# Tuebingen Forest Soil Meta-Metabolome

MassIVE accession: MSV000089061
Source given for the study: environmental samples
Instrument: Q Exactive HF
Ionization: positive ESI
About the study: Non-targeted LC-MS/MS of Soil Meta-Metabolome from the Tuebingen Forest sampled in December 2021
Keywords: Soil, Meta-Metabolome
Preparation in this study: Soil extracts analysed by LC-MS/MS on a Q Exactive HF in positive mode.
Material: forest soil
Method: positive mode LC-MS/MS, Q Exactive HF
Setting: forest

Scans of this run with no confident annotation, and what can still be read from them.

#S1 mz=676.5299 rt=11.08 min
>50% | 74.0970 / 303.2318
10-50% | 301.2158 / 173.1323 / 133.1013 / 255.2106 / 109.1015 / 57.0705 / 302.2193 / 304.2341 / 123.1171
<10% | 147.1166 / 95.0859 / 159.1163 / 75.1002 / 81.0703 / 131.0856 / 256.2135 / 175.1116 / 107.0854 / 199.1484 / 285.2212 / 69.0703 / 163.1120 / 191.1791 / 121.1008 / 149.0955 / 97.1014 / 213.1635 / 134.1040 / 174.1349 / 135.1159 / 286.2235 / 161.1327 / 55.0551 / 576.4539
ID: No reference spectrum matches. No formula scored well. By mass alone: 173.1323 C13H17+, 123.1171 C9H15+, 109.1015 C8H13+, 95.0859 C7H11+, 74.0970 C4H12N+.

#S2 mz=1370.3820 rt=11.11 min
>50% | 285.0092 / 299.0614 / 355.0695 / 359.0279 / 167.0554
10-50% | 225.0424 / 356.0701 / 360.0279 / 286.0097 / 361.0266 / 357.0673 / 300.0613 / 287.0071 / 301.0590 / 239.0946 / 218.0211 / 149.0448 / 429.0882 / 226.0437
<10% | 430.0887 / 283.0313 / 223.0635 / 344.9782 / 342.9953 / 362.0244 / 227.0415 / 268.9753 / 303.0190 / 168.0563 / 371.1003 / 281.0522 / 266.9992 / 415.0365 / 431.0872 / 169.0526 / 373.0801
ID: Reads as siloxane background ion.

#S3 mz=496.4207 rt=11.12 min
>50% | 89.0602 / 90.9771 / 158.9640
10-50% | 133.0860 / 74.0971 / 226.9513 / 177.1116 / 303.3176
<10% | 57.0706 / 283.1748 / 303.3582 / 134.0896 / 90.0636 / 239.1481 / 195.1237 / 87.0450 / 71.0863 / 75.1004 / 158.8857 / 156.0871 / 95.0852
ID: Tentative composition C26H58NO7+. Likely class: Organooxygen compounds.
Assigned peaks: 283.1748 C12H27O7+ | 57.0706 C4H9+

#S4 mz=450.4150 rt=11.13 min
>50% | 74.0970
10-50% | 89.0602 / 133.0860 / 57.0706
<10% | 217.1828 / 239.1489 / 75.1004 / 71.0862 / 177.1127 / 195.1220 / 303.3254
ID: Tentative composition C25H56NO5+.
Assigned peaks: 57.0706 C4H9+

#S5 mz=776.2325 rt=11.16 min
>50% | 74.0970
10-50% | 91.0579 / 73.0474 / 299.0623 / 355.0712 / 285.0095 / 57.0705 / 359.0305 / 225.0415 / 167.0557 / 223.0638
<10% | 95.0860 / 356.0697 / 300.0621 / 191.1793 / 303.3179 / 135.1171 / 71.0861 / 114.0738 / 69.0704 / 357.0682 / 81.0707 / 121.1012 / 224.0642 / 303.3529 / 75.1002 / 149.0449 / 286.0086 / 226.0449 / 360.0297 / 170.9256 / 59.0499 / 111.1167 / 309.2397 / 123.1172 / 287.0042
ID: Reads as siloxane background ion.

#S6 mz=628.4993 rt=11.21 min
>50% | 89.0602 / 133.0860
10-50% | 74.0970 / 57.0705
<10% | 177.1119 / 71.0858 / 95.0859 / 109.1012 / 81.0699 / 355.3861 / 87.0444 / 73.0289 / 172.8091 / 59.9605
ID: Tentative composition C32H70NO10+. Likely class: Organooxygen compounds.
Assigned peaks: 177.1119 C8H17O4+ | 109.1012 C8H13+ | 95.0859 C7H11+ | 89.0602 C4H9O2+ | 87.0444 C4H7O2+ | 81.0699 C6H9+ | 73.0289 C3H5O2+ | 71.0858 C5H11+ | 57.0705 C4H9+

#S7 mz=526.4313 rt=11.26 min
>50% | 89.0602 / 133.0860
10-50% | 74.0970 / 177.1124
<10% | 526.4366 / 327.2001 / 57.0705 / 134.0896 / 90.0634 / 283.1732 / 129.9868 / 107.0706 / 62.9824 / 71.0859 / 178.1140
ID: Tentative composition C27H60NO8+.
Assigned peaks: 526.4366 C27H60NO8+ precursor | 57.0705 C4H9+

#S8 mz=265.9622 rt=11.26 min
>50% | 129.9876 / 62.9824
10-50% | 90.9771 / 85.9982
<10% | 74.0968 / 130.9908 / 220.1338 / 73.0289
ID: Reads as inorganic or metal-containing ion.
